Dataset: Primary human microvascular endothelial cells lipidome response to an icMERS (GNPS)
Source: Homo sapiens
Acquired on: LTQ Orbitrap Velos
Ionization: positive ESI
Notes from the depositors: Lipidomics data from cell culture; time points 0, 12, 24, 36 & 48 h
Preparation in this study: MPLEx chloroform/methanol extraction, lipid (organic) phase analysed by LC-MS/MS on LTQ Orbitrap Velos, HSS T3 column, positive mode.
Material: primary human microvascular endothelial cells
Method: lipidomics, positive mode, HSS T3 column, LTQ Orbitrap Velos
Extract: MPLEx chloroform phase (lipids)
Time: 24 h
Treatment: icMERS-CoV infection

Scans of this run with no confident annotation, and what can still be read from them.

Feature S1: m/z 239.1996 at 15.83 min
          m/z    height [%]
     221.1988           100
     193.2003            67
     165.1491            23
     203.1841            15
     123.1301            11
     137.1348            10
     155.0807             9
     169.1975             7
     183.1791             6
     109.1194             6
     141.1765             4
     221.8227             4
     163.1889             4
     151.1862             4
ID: The ion is C15H27O2+. This scan alone may not settle the call. Much of the strong signal is not assigned to this ion.

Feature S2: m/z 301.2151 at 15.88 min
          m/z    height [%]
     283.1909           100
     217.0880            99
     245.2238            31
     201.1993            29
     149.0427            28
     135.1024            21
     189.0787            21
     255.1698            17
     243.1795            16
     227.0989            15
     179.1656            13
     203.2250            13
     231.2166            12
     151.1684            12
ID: The ion is C20H29O2+. This scan alone may not settle the call.

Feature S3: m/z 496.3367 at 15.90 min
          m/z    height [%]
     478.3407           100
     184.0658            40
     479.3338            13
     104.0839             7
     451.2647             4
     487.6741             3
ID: Tentative composition C24H51NO7P+. This scan alone may not settle the call. Much of the strong signal is not assigned to this ion.

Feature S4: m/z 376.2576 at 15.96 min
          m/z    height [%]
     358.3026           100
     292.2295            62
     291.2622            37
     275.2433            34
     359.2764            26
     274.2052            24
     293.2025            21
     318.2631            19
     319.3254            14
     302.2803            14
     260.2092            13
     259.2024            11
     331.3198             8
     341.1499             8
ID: Tentative composition C21H34N3O3+. This scan alone may not settle the call.

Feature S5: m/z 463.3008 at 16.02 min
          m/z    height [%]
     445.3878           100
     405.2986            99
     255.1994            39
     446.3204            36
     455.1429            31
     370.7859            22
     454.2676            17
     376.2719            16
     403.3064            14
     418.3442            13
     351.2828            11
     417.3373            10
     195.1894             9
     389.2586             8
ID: Tentative composition C25H44NaO6+. This ion alone may not settle the call. Much of the strong signal is not assigned to this ion.

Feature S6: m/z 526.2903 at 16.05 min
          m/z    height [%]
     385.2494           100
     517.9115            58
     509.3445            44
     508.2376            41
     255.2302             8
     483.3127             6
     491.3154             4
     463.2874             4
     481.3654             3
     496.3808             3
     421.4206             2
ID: The ion is C27H45NO7P+. This scan alone may not settle the call. Much of the strong signal is not assigned to this ion.

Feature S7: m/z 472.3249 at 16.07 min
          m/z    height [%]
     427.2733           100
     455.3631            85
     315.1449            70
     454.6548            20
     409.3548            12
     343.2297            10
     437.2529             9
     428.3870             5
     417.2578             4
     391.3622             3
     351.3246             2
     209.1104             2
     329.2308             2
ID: Tentative composition C25H46NO7+. This scan alone may not settle the call. Much of the strong signal is not assigned to this ion.

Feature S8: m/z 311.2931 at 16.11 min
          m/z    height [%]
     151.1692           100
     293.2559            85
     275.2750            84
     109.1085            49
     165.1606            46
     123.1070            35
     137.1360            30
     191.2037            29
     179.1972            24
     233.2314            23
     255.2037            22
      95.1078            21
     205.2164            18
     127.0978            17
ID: Tentative composition C20H39O2+. This scan alone may not settle the call. Much of the strong signal is not assigned to this ion.
